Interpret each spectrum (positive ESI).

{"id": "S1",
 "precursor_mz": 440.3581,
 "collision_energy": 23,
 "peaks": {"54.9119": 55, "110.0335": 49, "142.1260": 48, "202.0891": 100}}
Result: Ion formula C22H50NO7+; adduct and structure open. This scan alone may not settle the call. Much of the strong signal is not assigned to this ion. RT 1597 s.

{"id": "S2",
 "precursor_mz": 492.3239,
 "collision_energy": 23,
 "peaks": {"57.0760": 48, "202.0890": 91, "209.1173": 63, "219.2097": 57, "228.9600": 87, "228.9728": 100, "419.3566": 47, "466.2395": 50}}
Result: Ion formula C28H47NO4P+; adduct and structure open. Another ion of the same compound would help confirm this. Much of the strong signal is not assigned to this ion. The spectrum may be mixed. RT 1602 s.

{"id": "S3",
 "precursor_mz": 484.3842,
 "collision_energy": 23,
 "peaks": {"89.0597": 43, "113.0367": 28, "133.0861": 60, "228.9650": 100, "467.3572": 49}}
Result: Best ion formula, uncertain: C24H54NO8+. The spectrum may be mixed. RT 1594 s.
Annotated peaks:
- 89.0597 C4H9O2+
- 133.0861 C6H13O3+
- 467.3572 C24H51O8+ loss of NH3

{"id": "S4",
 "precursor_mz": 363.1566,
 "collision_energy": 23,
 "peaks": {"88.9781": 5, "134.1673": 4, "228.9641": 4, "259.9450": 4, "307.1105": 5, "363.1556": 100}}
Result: Best ion formula, uncertain: C21H24NaO4+. RT 1593 s.

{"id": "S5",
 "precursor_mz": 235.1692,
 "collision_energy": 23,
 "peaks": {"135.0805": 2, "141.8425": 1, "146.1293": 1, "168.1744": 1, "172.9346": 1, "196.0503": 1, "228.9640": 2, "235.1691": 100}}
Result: Best ion formula, uncertain: C15H23O2+. RT 1600 s.

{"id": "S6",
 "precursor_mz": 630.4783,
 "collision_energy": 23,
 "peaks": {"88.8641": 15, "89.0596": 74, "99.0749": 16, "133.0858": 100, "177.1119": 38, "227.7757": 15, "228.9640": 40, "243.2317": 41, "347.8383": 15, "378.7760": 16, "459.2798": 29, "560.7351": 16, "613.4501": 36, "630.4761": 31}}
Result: Best ion formula, uncertain: C31H68NO11+. RT 1598 s.
Structure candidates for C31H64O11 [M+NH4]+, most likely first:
- CCCCCCCCCCCOCCOCCOCCOCCOCCOCCOCCOCCOCCOCCO (0.13)
- none of these (0.87)
Annotated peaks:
- 89.0596 C4H9O2+
- 133.0858 C6H13O3+
- 177.1119 C8H17O4+
- 243.2317 C15H31O2+
- 459.2798 C20H43O11+
- 613.4501 C31H65O11+ loss of NH3
- 630.4761 precursor

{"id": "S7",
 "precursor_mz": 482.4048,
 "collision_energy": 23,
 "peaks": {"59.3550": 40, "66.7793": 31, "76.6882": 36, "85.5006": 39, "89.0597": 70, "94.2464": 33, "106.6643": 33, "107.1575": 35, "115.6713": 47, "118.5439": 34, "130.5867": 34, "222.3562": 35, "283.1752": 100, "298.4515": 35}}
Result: Ion formula C25H56NO7+; adduct and structure open. This scan alone may not settle the call. Much of the strong signal is not assigned to this ion. RT 1600 s.

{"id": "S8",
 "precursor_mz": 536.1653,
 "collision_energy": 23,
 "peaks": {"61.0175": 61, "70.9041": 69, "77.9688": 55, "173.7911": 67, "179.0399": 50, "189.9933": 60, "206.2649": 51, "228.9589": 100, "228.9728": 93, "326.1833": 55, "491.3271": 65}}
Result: Reads as siloxane background ion. This scan alone may not settle the call. RT 1592 s.

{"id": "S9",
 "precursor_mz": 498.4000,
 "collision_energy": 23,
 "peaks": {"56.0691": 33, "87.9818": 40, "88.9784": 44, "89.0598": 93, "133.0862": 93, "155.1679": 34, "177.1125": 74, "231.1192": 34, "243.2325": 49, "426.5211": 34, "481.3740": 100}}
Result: C25H56NO8+; most likely C25H52O8 as [M+NH4]+. No structure assigned. Likely class: Organooxygen compounds. This scan alone may not settle the call. RT 1600 s.
Structure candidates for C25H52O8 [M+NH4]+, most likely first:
- CCCCCCCCCCCOCCOCCOCCOCCOCCOCCOCCO (0.42)
- none of these (0.58)
Annotated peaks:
- 89.0598 C4H9O2+
- 133.0862 C6H13O3+
- 177.1125 C8H17O4+
- 243.2325 C15H31O2+
- 481.3740 C25H53O8+ loss of NH3

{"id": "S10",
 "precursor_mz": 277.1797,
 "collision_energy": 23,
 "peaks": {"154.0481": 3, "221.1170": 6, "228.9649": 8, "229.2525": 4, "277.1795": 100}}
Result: Ion formula C17H25O3+; adduct and structure open. This scan alone may not settle the call. RT 1597 s.

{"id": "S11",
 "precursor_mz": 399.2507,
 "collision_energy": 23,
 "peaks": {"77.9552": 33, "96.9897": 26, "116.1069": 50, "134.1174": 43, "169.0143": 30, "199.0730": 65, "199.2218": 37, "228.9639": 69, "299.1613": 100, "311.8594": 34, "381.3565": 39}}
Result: [M+H]+ of C18H39O7P; best candidate, uncertain: Tri(butoxyethyl)phosphate, CCCCOCCOP(=O)(OCCOCCCC)OCCOCCCC. The spectrum may be mixed. RT 1600 s.

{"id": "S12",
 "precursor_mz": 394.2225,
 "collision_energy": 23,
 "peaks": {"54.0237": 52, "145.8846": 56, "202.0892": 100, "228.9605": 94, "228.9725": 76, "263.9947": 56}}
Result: Best ion formula, uncertain: C21H32NO6+. Another ion of the same compound would help confirm this. Much of the strong signal is not assigned to this ion. RT 1598 s.

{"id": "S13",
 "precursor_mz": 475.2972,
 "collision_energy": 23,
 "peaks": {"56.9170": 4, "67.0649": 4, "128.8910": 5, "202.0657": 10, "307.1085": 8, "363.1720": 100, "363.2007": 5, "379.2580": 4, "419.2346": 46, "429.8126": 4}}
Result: [M+H]+ of C28H43O4P; best candidate, uncertain: bis(2,4-ditert-butylphenyl) hydrogen phosphate, CC(C)(C)c1ccc(OP(=O)(O)Oc2ccc(C(C)(C)C)cc2C(C)(C)C)c(C(C)(C)C)c1. Likely class: Organic phosphoric acids and derivatives. RT 1602 s.
Structure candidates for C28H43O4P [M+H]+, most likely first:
- bis(2,4-ditert-butylphenyl) hydrogen phosphate, CC(C)(C)c1ccc(OP(=O)(O)Oc2ccc(C(C)(C)C)cc2C(C)(C)C)c(C(C)(C)C)c1 (0.55)
- none of these (0.45)
Annotated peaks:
- 307.1085 C16H20O4P+
- 363.1720 C20H28O4P+
- 419.2346 C24H36O4P+ loss of C4H8

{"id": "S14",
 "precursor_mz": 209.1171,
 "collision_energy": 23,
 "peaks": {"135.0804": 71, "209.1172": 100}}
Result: C12H17O3+; most likely C12H16O3 as [M+H]+. No structure assigned. RT 1595 s.
Annotated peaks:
- 135.0804 C9H11O+ loss of C3H6O2
- 209.1172 precursor

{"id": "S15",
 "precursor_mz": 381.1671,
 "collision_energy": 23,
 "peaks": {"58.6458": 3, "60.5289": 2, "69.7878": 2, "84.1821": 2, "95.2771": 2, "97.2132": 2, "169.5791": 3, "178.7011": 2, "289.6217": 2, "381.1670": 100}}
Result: Best ion formula, uncertain: C21H26NaO5+. Another ion of the same compound would help confirm this. RT 1595 s.

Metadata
Sample origin: Homo sapiens
Instrument: Thermo Orbitrap Exploris 240
Time: 72 hours post infection
Strain: HFF-hTERT fibroblasts
Material: cultured fibroblast cells
Treatment: HCMV infection (TB40/E-GFP)
Sample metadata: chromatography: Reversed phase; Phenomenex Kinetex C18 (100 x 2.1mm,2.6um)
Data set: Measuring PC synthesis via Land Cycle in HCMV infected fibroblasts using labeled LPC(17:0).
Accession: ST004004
